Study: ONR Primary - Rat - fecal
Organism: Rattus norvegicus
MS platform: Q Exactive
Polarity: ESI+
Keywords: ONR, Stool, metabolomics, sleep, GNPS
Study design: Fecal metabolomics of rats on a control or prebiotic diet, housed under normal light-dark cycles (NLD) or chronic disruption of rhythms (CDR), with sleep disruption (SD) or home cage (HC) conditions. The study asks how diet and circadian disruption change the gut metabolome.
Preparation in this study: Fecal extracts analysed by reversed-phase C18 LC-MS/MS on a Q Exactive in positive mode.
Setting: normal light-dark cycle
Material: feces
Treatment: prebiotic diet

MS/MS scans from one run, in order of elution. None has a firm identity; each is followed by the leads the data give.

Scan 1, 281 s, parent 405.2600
{"mzs": [60.081, 81.070, 85.029, 95.086, 119.085, 121.101, 131.086, 147.117, 149.096, 199.148, 351.233, 369.241, 387.251, 405.263], "intensities": [44, 34, 86, 72, 35, 79, 33, 29, 999, 32, 43, 93, 37, 125], "ann": ["", "", "C4H5O2+", "C7H11+", "", "C9H13+", "", "", "C10H13O+", "", "", "", "", "C22H38NaO5+ (precursor)"]}
What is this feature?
Ion formula probably C22H38NaO5+. The call may need more than this one scan. (p = 0.53)

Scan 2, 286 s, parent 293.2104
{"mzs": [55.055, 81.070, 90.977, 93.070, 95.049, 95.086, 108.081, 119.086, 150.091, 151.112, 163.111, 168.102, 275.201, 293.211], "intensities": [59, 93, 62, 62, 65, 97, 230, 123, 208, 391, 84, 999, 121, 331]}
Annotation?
The ion is C18H29O3+. Some main peaks are unassigned, so the spectrum may be mixed.

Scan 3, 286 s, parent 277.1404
{"mzs": [67.055, 79.054, 81.070, 93.070, 95.086, 105.070, 107.085, 109.101, 121.101, 135.117, 147.117, 149.132, 161.132, 277.141], "intensities": [30, 78, 84, 142, 71, 31, 142, 32, 156, 95, 34, 35, 35, 999], "ann": ["C5H7+", "C6H7+", "C6H9+", "C7H9+", "C7H11+", "C8H9+", "C8H11+", "C8H13+", "C9H13+", "C10H15+", "C11H15+", "C11H17+", "C12H17+", "C14H22NaO4+ (precursor)"]}
Identity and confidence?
Likely formula C14H22O4 ([M+Na]+, ion C14H22NaO4+). (p = 0.87)

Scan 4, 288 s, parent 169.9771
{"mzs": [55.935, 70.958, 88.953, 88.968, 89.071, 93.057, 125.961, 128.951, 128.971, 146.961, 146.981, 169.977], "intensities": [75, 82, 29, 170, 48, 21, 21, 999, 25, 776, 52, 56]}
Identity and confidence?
Likely inorganic or metal-containing ion. (p = 0.80)

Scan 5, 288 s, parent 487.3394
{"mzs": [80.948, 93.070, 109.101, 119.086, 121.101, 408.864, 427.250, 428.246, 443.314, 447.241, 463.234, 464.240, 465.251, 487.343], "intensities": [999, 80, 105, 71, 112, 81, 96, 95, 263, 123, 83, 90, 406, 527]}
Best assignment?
Ion formula probably C30H47O5+. A better scan would help confirm this.

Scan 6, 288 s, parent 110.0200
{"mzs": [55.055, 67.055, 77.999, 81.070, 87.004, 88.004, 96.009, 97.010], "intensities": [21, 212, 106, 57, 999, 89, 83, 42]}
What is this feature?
Unassigned.

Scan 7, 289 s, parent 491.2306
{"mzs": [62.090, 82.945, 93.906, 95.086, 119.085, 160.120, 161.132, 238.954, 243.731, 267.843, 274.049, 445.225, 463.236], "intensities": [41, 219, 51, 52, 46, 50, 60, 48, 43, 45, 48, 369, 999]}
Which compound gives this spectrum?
Precursor loses CO to 463.236, CH2O2 to 445.225. By mass alone: 161.132 C12H17+, 95.086 C7H11+.

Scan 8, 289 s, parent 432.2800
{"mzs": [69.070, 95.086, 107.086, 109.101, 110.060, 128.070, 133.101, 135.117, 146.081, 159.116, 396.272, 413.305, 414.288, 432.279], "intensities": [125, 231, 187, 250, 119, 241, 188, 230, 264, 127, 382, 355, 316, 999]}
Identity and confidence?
By mass alone: 159.116 C12H15+, 146.081 C6H12NO3+, 135.117 C10H15+, 133.101 C10H13+, 128.070 C6H10NO2+, 110.060 C6H8NO+, 109.101 C8H13+, 107.086 C8H11+, 95.086 C7H11+, 69.070 C5H9+.

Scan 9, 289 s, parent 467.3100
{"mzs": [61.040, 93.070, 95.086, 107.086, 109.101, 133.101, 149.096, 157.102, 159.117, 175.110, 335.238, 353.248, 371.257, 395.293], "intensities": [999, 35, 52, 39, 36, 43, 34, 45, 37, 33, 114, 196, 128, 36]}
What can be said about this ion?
By mass alone: 95.086 C7H11+. Ranked ion formulas (unconfirmed): C25H43N2O6+ (82% of fragment height).

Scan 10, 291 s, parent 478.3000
{"mzs": [60.045, 75.026, 92.053, 159.117, 223.147, 243.138, 280.263, 305.228, 323.237, 333.220, 351.231, 369.244, 460.287, 478.298], "intensities": [407, 999, 304, 75, 76, 307, 162, 74, 68, 79, 269, 103, 100, 453], "ann": ["C2H6NO+", "C3H7S+", "C3H10NS+", "C12H15+", "C17H19+", "C16H19O2+", "C18H34NO+", "", "C23H31O+", "C24H29O+", "C24H31O2+", "", "C27H42NO3S+ (H2O lost)", "C27H44NO4S+ (precursor)"]}
What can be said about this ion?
Likely formula C27H43NO4S ([M+H]+, ion C27H44NO4S+). A better scan would help confirm this. (p = 0.71).
Ranked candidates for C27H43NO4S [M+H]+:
- CSCCNC(=O)CCC(C)C1CCC2C3C(=O)CC4CC(O)CCC4(C)C3CC(=O)C12C (in silico), p=10%
- not listed, p=90%

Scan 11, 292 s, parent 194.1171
{"mzs": [58.066, 71.952, 81.070, 107.049, 111.968, 112.978, 130.989, 133.101, 135.044, 135.117, 136.048, 147.117, 148.977, 194.117], "intensities": [206, 122, 19, 39, 33, 54, 60, 30, 636, 18, 17, 52, 36, 999], "ann": ["C3H8N+", "", "", "C7H7O+ (C4H9NO lost)", "", "", "", "C10H13+ (CH3NO2 lost)", "C8H7O2+ (C3H9N lost)", "", "", "", "", "C11H16NO2+ (precursor)"]}
Which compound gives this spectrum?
Likely formula C11H16NO2 ([M]+, ion C11H16NO2+). (p = 0.79).
Ranked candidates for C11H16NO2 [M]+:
- (4-carboxyphenyl)methyl-trimethylazanium, C[N+](C)(C)Cc1ccc(C(=O)O)cc1, p=48%
- (3-carboxyphenyl)methyl-trimethylazanium, C[N+](C)(C)Cc1cccc(C(=O)O)c1, p=3%
- not listed, p=49%

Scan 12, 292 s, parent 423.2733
{"mzs": [93.070, 95.085, 107.086, 130.065, 135.117, 147.117, 159.117, 168.102, 335.236, 341.247, 353.247, 371.258, 389.268, 405.264], "intensities": [222, 338, 183, 552, 186, 196, 185, 176, 282, 232, 465, 319, 999, 843], "ann": ["C7H9+", "C7H11+", "C8H11+", "", "C10H15+", "C11H15+", "C12H15+", "", "", "C23H33O2+ (CH6O4 lost)", "", "", "", "C24H37O5+ (H2O lost)"]}
What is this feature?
Likely formula C24H38O6 ([M+H]+, ion C24H39O6+). A better scan would help confirm this. (p = 0.89)

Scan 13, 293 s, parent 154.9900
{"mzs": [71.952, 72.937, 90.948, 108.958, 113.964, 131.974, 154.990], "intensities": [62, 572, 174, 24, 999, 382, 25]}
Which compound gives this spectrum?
Likely inorganic or metal-containing ion. (p = 0.80)

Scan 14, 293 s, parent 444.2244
{"mzs": [81.070, 95.085, 109.101, 130.065, 148.073, 149.096, 190.084, 202.084, 203.086, 315.167, 316.171, 319.141, 327.166, 444.225], "intensities": [32, 32, 35, 161, 355, 36, 27, 999, 42, 416, 32, 42, 190, 809], "ann": ["", "", "", "C9H8N+", "C7H11NNaO+", "", "", "C10H13NNaO2+", "", "C16H24N2NaO3+", "", "C18H20N2NaO2+", "", "C25H31N3NaO3+ (precursor)"]}
Identity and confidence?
Ion formula probably C25H31N3NaO3+. (p = 0.89)

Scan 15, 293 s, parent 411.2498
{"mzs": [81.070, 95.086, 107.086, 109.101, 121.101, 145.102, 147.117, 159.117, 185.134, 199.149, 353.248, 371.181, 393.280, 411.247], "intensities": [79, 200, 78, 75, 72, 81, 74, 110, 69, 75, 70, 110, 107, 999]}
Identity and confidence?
By mass alone: 159.117 C12H15+, 147.117 C11H15+, 145.102 C11H13+, 121.101 C9H13+, 109.101 C8H13+, 107.086 C8H11+, 95.086 C7H11+, 81.070 C6H9+.

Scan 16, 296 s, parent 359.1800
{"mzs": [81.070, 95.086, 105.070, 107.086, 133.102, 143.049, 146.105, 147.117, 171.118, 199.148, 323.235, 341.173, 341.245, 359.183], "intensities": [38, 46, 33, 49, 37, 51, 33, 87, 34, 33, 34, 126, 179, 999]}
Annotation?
By mass alone: 147.117 C11H15+, 133.102 C10H13+, 107.086 C8H11+, 105.070 C8H9+, 95.086 C7H11+, 81.070 C6H9+.

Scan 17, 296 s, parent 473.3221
{"mzs": [74.055, 92.894, 107.085, 109.101, 119.086, 161.801, 254.144, 431.276, 432.279, 473.319], "intensities": [20, 24, 30, 46, 30, 22, 25, 999, 582, 309], "ann": ["", "", "", "C8H13+", "", "", "", "C24H40NaO5+ (C3H6 lost)", "", "C27H46NaO5+ (precursor)"]}
Identity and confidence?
Ion formula probably C27H46NaO5+. A better scan would help confirm this. (p = 0.65)

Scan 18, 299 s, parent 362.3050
{"mzs": [58.066, 91.054, 92.057, 270.242, 271.244, 362.305], "intensities": [181, 466, 14, 227, 17, 999], "ann": ["C3H8N+", "C7H7+", "", "C16H32NO2+ (C7H8 lost)", "", "C23H40NO2+ (precursor)"]}
What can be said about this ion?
Likely C[N+](C)(CCCCCCCCCCCCCC(=O)O)Cc1ccccc1 or a close isomer (C23H40NO2, [M]+). (p = 0.77).
Ranked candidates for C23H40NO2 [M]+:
- C[N+](C)(CCCCCCCCCCCCCC(=O)O)Cc1ccccc1, p=77%
- not listed, p=23%

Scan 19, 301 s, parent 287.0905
{"mzs": [107.049, 119.049, 123.044, 147.044, 167.034, 168.037, 185.044, 287.091], "intensities": [19, 52, 23, 656, 849, 23, 40, 999], "ann": ["", "C8H7O+", "", "C9H7O2+", "C8H7O4+", "", "C8H9O5+", "C16H15O5+ (precursor)"]}
What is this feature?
Likely Sakuranetin, COc1cc(O)c2c(c1)OC(c1ccc(O)cc1)CC2=O (C16H14O5, [M+H]+). (p = 0.74).
Ranked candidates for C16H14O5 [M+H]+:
- Sakuranetin, COc1cc(O)c2c(c1)OC(c1ccc(O)cc1)CC2=O, p=74%
- not listed, p=26%

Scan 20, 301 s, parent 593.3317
{"mzs": [124.076, 136.112, 140.068, 168.066, 180.102, 181.105, 259.180, 299.175, 300.183, 301.154, 303.169, 347.160], "intensities": [27, 303, 68, 62, 999, 60, 216, 195, 28, 83, 55, 228], "ann": ["", "C9H14N+", "", "C8H10NO3+", "C10H14NO2+", "", "C16H23N2O+", "C18H23N2O2+", "", "C17H21N2O3+", "", "C18H23N2O5+"]}
What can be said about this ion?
[M+H]+ of C33H44N4O6; best candidate, uncertain: Urobilinogen, CCC1=C(C)C(Cc2[nH]c(Cc3[nH]c(CC4NC(=O)C(C)=C4CC)c(C)c3CCC(=O)O)c(CCC(=O)O)c2C)NC1=O. Likely class: Tetrapyrroles and derivatives. (p = 0.61).
Ranked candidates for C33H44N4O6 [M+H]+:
- Urobilinogen, CCC1=C(C)C(Cc2[nH]c(Cc3[nH]c(CC4NC(=O)C(C)=C4CC)c(C)c3CCC(=O)O)c(CCC(=O)O)c2C)NC1=O, p=61%
- CCC1=C(C)C(Cc2[nH]c(Cc3[nH]c(CC4NC(=O)C(CC)=C4C)c(C)c3CCC(=O)O)c(CCC(=O)O)c2C)NC1=O, p=8%
- not listed, p=31%

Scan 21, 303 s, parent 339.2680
{"mzs": [81.070, 93.070, 95.085, 107.086, 109.101, 119.085, 131.086, 135.117, 145.101, 199.149, 201.164, 299.125, 321.258, 339.268], "intensities": [129, 132, 562, 143, 115, 110, 108, 125, 240, 295, 270, 999, 410, 791], "ann": ["C6H9+", "C7H9+", "C7H11+", "C8H11+", "C8H13+", "C9H11+", "C10H11+", "C10H15+", "C11H13+", "C15H19+", "C15H21+", "", "C24H33+ (H2O lost)", "C24H35O+ (precursor)"]}
Which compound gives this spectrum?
The ion is C24H35O+. A better scan would help confirm this. (p = 0.95).
Ranked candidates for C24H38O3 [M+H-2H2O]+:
- CC(CCC=O)C1CCC2C3C(=O)CC4CC(O)CCC4(C)C3CCC12C, p=7%
- CC(CCC=O)C1CCC2C3CCC4CC(O)CCC4(C)C3CC(=O)C12C, p=3%
- CC(CCC(=O)O)C1CCC2C3C(=O)CC4CCCCC4(C)C3CCC12C, p=3%
- not listed, p=87%

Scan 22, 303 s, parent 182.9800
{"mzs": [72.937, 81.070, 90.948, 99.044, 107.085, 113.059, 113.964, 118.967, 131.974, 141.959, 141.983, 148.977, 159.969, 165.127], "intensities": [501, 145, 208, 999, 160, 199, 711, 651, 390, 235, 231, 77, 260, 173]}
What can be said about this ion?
Likely inorganic or metal-containing ion. A better scan would help confirm this. (p = 0.78)

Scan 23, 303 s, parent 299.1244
{"mzs": [81.070, 95.085, 105.070, 107.086, 121.101, 145.101, 147.117, 161.132, 173.133, 189.127, 239.178, 253.194, 281.226, 299.125], "intensities": [25, 39, 17, 22, 24, 40, 20, 24, 42, 17, 17, 60, 72, 999], "ann": ["C6H9+", "C7H11+", "C8H9+", "C8H11+", "C9H13+", "C11H13+", "C11H15+", "C12H17+", "C13H17+", "C13H17O+", "", "", "", "C16H20NaO4+ (precursor)"]}
What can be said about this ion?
Likely formula C16H20O4 ([M+Na]+, ion C16H20NaO4+). (p = 0.76)

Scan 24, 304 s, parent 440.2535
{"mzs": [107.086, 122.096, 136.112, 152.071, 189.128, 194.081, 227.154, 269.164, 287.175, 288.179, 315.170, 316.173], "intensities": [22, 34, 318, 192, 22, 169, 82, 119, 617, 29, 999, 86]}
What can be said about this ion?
Ranked ion formulas (unconfirmed): C25H34N3O4+ (80% of fragment height). Top candidate: [M+H]+ of C25H33N3O4. Under C25H34N3O4+: fragments: 315.170 C18H23N2O3+, 287.175 C17H23N2O2+, 269.164 C17H21N2O+, 227.154 C15H19N2+, 194.081 C10H12NO3+, 152.071 C8H10NO2+, 136.112 C9H14N+.

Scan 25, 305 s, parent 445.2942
{"mzs": [81.070, 93.070, 107.086, 109.101, 121.101, 133.101, 145.101, 147.117, 173.096, 275.164, 301.178, 399.290, 427.282, 445.294], "intensities": [111, 137, 236, 144, 131, 138, 103, 125, 309, 128, 214, 104, 659, 999], "ann": ["C6H9+", "C7H9+", "C8H11+", "C8H13+", "C9H13+", "C10H13+", "C11H13+", "C11H15+", "C12H13O+", "C17H23O3+", "", "C26H39O3+ (CH2O2 lost)", "", "C27H41O5+ (precursor)"]}
Which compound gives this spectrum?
The ion is C27H41O5+. (p = 0.99).
Ranked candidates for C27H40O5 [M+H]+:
- CC1COC2(OC3CC4C5CC(=O)C6CC(O)CCC6(C)C5CCC4(C)C3C2C)C(=O)C1, p=7%
- CC(CCCC(C)C1CCC2C3=CC(=O)C4(O)CC(=O)CCC4(C)C3CCC21C)C(=O)O, p=3%
- not listed, p=90%

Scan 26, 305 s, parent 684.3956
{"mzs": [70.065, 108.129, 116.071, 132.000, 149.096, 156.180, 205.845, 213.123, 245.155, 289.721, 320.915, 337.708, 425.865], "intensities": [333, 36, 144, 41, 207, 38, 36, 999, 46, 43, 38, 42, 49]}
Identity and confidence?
By mass alone: 149.096 C10H13O+, 116.071 C5H10NO2+, 70.065 C4H8N+. Possible markers: 70.065 (proline immonium).

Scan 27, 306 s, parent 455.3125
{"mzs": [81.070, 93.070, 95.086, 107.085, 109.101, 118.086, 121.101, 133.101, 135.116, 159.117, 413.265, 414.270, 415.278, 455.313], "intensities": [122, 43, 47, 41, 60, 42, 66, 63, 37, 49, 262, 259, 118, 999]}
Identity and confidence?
Precursor loses C3H6 to 413.265. By mass alone: 159.117 C12H15+, 133.101 C10H13+, 121.101 C9H13+, 118.086 C5H12NO2+, 109.101 C8H13+, 107.085 C8H11+, 95.086 C7H11+, 93.070 C7H9+, 81.070 C6H9+.

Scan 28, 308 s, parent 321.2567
{"mzs": [81.070, 95.086, 105.070, 131.085, 145.101, 159.117, 171.138, 173.132, 211.148, 213.163, 225.164, 265.195, 279.211, 321.257], "intensities": [54, 55, 57, 36, 54, 101, 50, 51, 101, 36, 50, 80, 48, 999], "ann": ["C6H9+", "C7H11+", "C8H9+", "C10H11+", "C11H13+", "C12H15+", "", "C13H17+", "C16H19+", "C16H21+", "C17H21+ (C7H12 lost)", "C20H25+ (C4H8 lost)", "C21H27+ (C3H6 lost)", "C24H33+ (precursor)"]}
What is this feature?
Ion formula probably C24H33+. A better scan would help confirm this. (p = 0.85).
Ranked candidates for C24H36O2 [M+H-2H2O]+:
- CC12CCC(O)CC1=CC(O)C1C2CCC2(C)C(C3=CCCC3)CCC12, p=26%
- CC#CC(C)(O)C1CCC2C3CC=C4CC(O)CCC4(C)C3CCC21C, p=5%
- CC12CCC(C3=CCCC3)CC1=CC(O)C1C2CCC2(C)C(O)CCC12, p=5%
- C=CCC1(O)CC2C3CC=C4CC(O)CCC4(C)C3CCC2(C)C1=CC, p=3%
- not listed, p=61%

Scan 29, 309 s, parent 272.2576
{"mzs": [55.055, 57.070, 58.066, 71.086, 104.071, 121.102, 131.086, 135.116, 145.102, 159.117, 187.149, 254.247, 255.211, 272.258], "intensities": [7, 57, 150, 37, 245, 8, 11, 8, 12, 14, 15, 52, 9, 999], "ann": ["", "C4H9+", "C3H8N+", "C5H11+", "C4H10NO2+", "", "", "", "", "", "", "C16H32NO+ (H2O lost)", "", "C16H34NO2+ (precursor)"]}
Identity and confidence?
Likely 2-(Dodecyldimethylammonio)acetate, CCCCCCCCCCCC[N+](C)(C)CC(=O)[O-] or a close isomer (C16H33NO2, [M+H]+). Likely class: Carboxylic acids and derivatives. (p = 0.81).
Ranked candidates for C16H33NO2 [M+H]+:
- 2-(Dodecyldimethylammonio)acetate, CCCCCCCCCCCC[N+](C)(C)CC(=O)[O-], p=81%
- not listed, p=19%
